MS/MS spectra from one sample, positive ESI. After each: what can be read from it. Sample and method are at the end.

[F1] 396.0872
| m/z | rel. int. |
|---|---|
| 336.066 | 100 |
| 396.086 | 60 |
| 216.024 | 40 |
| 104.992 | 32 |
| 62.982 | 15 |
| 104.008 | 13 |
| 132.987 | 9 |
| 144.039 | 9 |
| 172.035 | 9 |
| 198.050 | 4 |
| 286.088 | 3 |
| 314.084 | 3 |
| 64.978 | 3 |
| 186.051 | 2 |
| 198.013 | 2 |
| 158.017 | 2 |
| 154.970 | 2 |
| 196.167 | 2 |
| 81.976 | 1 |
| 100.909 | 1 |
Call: Precursor loses C2H4O2 to 336.066, C6H12O6 to 216.024. Formula: undetermined. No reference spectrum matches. RT = 4852 s

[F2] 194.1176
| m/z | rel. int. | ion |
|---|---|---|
| 194.117 | 100 | precursor |
| 135.044 | 98 | C8H7O2+ loss of C3H9N |
| 58.066 | 26 | C3H8N+ loss of C8H8O2 |
| 107.049 | 16 | C7H7O+ loss of C4H9NO |
| 56.965 | 2 |  |
| 176.070 | 2 |  |
| 59.074 | 1 |  |
Call: Tentatively (4-carboxyphenyl)methyl-trimethylazanium, C[N+](C)(C)Cc1ccc(C(=O)O)cc1 (C11H16NO2, [M]+). Estimated probability 0.58. RT = 4846 s.
Structure candidates for C11H16NO2 [M]+, most likely first: (4-carboxyphenyl)methyl-trimethylazanium, C[N+](C)(C)Cc1ccc(C(=O)O)cc1: 0.58; (3-carboxyphenyl)methyl-trimethylazanium, C[N+](C)(C)Cc1cccc(C(=O)O)c1: 0.06; none of these: 0.36

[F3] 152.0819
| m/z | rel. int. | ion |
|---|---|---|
| 152.082 | 100 | precursor |
| 95.061 | 49 | C5H7N2+ loss of C2H3NO |
| 124.087 | 37 | C6H10N3+ loss of CO |
| 88.005 | 37 |  |
| 110.071 | 26 | C5H8N3+ loss of C2H2O |
| 111.020 | 22 |  |
| 134.060 | 15 |  |
| 135.030 | 11 |  |
| 56.965 | 11 |  |
| 124.076 | 10 |  |
| 115.964 | 8 |  |
| 106.065 | 8 |  |
| 78.999 | 8 |  |
| 110.035 | 7 | C4H4N3O+ loss of C3H6 |
| 88.023 | 6 |  |
| 79.018 | 6 | C5H3O+ loss of C2H7N3 |
| 109.041 | 6 |  |
| 97.010 | 5 |  |
| 109.047 | 5 |  |
| 134.096 | 5 |  |
| 109.028 | 5 |  |
| 100.042 | 5 |  |
| 97.991 | 4 |  |
| 100.024 | 4 |  |
| 58.066 | 4 | C3H8N+ loss of C4H2N2O |
| 107.049 | 4 |  |
| 83.060 | 4 | C4H7N2+ loss of C3H3NO |
| 110.060 | 4 | C6H8NO+ loss of CH2N2 |
Call: Ion formula probably C7H10N3O+. Estimated probability 0.75. RT = 4846 s

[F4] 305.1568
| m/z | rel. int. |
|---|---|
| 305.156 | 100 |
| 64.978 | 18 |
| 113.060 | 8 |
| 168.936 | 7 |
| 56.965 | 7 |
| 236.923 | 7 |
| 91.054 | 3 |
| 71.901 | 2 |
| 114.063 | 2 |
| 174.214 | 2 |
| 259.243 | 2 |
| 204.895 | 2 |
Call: Small ions: 113.060 C6H9O2+, 91.054 C7H7+. Often a marker: 91.054 (benzyl or tropylium); isomers are possible. Formula: undetermined. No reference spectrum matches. RT = 4841 s

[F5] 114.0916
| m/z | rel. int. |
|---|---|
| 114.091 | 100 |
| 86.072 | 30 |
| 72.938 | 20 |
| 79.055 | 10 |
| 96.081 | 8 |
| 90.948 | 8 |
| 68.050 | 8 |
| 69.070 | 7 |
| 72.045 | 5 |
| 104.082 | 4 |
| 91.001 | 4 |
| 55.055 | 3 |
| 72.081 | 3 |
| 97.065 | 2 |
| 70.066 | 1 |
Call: Tentatively Caprolactam, OC1=NCCCCC1 (C6H11NO, [M+H]+). RT = 4831 s

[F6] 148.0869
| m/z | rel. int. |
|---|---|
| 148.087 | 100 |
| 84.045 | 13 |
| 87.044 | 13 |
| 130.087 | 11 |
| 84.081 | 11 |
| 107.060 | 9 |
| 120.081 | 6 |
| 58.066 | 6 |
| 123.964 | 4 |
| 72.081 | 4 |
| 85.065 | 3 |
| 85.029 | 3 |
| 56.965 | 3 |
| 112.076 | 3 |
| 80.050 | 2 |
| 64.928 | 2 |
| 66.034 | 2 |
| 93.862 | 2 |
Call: Ion formula probably C8H10N3+. RT = 4844 s

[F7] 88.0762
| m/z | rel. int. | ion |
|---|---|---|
| 88.076 | 100 | precursor |
| 70.066 | 29 | C4H8N+ loss of H2O |
| 58.066 | 11 | C3H8N+ loss of CH2O |
| 60.081 | 5 | C3H10N+ loss of CO |
| 71.050 | 4 | C4H7O+ loss of NH3 |
| 53.039 | 2 | C4H5+ loss of H2O + NH3 |
| 71.086 | 2 |  |
| 60.045 | 2 | C2H6NO+ loss of C2H4 |
| 71.061 | 1 |  |
| 71.013 | 1 |  |
Call: Likely formula C4H9NO ([M+H]+, ion C4H10NO+). Estimated probability 0.82. RT = 4831 s.
Structure candidates for C4H9NO [M+H]+, most likely first: 2-methylazetidin-2-ol, CC1(O)CCN1: 0.07; 3-aminobut-3-en-2-ol, C=C(N)C(C)O: 0.05; 1-imino-2-methylpropan-2-ol, CC(C)(O)C=N: 0.03; none of these: 0.85

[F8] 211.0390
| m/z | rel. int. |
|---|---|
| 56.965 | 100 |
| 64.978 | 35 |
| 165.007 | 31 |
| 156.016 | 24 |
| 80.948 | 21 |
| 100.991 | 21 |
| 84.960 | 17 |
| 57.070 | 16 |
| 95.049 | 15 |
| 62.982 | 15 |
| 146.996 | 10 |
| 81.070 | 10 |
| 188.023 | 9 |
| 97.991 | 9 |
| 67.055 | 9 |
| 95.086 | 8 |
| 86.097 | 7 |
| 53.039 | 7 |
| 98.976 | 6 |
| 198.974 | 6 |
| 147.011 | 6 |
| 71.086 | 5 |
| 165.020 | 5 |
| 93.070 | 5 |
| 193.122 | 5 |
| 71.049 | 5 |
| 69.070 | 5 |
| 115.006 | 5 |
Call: Small ions: 71.086 C5H11+, 67.055 C5H7+. Formula: undetermined. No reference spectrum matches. RT = 4841 s

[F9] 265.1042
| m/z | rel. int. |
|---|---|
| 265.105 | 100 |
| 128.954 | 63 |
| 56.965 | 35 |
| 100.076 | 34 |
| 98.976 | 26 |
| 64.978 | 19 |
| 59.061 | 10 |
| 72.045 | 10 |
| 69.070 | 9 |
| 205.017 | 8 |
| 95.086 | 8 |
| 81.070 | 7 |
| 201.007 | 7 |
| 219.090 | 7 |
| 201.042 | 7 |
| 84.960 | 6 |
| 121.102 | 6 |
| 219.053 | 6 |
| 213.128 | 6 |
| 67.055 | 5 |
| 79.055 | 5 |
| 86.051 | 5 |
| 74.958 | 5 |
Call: Small ions: 121.102 C9H13+, 100.076 C5H10NO+, 95.086 C7H11+, 72.045 C3H6NO+, 67.055 C5H7+. Formula: undetermined. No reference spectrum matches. RT = 4836 s

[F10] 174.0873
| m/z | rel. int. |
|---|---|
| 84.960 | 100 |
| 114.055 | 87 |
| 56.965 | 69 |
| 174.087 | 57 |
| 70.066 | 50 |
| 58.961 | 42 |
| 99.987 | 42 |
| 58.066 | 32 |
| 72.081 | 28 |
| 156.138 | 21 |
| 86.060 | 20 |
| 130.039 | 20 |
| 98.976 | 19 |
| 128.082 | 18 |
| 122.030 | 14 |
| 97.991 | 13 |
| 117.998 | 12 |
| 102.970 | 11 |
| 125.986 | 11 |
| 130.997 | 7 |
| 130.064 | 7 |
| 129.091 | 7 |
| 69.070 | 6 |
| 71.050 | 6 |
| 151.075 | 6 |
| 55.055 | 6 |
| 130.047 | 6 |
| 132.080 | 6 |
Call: Ion formula probably C6H12N3O3+. The call may need more than this one scan. Some main peaks are unassigned, so the spectrum may be mixed. RT = 4852 s

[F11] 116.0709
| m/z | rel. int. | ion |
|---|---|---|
| 70.066 | 100 | C4H8N+ pyrrolinium (proline/pyrrolidine immonium) |
| 74.097 | 37 |  |
| 116.071 | 21 | precursor |
| 74.938 | 6 |  |
| 98.071 | 4 |  |
| 58.066 | 3 |  |
| 72.082 | 3 |  |
| 92.948 | 3 |  |
| 56.966 | 2 |  |
| 74.061 | 2 |  |
| 88.076 | 2 |  |
| 98.060 | 2 |  |
| 74.024 | 2 |  |
| 71.050 | 2 |  |
| 69.881 | 2 |  |
Call: Likely Proline, O=C(O)C1CCCN1 (C5H9NO2, [M+H]+). Estimated probability 0.81. RT = 4836 s.
Structure candidates for C5H9NO2 [M+H]+, most likely first: Proline, O=C(O)C1CCCN1: 0.81; 2-(prop-1-enylamino)acetic acid, CC=CNCC(=O)O: 0.03; none of these: 0.16

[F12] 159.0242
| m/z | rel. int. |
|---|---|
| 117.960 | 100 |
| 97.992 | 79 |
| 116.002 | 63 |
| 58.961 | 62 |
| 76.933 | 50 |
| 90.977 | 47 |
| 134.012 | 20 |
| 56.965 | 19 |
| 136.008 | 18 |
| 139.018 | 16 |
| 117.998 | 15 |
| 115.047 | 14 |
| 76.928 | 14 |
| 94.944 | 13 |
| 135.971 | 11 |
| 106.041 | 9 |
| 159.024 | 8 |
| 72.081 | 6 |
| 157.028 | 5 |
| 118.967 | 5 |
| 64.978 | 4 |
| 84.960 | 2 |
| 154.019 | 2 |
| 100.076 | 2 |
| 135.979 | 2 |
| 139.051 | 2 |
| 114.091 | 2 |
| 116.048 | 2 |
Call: Precursor loses HF to 139.018. Formula: undetermined. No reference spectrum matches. RT = 4849 s

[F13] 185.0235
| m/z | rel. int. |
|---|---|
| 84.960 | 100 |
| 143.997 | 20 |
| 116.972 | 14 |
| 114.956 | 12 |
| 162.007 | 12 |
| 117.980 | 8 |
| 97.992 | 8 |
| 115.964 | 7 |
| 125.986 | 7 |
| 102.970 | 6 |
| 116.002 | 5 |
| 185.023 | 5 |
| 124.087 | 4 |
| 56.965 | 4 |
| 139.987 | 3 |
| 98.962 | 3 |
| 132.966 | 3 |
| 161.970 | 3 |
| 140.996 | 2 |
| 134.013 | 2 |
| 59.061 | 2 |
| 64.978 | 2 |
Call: Likely inorganic or metal-containing ion. Estimated probability 0.80. RT = 4837 s

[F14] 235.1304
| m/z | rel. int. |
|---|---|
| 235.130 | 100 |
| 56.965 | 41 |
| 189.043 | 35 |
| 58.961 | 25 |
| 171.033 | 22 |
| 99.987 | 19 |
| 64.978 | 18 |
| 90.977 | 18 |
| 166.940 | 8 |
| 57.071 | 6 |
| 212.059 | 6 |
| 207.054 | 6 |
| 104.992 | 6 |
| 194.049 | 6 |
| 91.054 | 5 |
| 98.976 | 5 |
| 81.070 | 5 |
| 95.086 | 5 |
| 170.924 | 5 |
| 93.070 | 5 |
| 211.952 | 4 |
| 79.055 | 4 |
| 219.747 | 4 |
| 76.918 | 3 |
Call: Small ions: 95.086 C7H11+, 93.070 C7H9+, 81.070 C6H9+. Formula: undetermined. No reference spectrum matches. RT = 4844 s

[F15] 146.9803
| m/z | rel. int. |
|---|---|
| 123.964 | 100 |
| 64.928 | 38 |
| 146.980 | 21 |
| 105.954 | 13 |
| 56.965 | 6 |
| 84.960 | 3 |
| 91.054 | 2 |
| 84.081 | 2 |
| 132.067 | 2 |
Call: Likely inorganic or metal-containing ion. Estimated probability 0.80. RT = 4847 s

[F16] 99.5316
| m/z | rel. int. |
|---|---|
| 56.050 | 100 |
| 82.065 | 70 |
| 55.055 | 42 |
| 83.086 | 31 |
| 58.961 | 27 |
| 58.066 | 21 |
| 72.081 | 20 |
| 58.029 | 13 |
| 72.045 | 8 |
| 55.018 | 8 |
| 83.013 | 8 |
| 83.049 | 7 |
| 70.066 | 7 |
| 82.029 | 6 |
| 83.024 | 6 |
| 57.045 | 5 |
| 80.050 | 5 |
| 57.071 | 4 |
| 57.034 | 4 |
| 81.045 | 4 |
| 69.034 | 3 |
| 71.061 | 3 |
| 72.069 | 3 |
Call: Formula: undetermined. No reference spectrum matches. RT = 4846 s

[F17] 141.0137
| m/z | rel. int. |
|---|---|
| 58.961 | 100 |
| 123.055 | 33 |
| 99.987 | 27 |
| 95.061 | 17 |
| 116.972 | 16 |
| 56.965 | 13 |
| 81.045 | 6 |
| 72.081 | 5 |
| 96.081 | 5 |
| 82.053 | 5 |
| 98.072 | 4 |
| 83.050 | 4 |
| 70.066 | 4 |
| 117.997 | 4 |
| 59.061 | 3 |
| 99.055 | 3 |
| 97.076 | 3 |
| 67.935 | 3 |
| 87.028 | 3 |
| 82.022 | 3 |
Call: Formula: undetermined. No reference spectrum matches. RT = 4835 s

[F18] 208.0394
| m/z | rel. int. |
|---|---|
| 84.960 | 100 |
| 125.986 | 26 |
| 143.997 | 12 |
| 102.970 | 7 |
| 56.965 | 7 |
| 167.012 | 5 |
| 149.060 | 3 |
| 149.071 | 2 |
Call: Likely inorganic or metal-containing ion. Estimated probability 0.80. RT = 4836 s

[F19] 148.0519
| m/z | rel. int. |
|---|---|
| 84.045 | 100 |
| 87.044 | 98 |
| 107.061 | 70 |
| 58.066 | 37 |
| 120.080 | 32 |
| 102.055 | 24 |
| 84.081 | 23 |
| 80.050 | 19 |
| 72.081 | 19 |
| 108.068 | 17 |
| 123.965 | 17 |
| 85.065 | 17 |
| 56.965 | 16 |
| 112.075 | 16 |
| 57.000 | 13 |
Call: Precursor loses HCl to 112.075. Small ions: 85.065 C5H9O+, 84.081 C5H10N+, 84.045 C4H6NO+, 80.050 C5H6N+. Often a marker: 84.081 (lysine or pipecolate immonium), 84.045 (glutamate or glutamine fragment); isomers are possible. Formula: undetermined. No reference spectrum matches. RT = 4844 s

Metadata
Acquired on: Q Exactive Plus
Sample: run type: blank
Dataset: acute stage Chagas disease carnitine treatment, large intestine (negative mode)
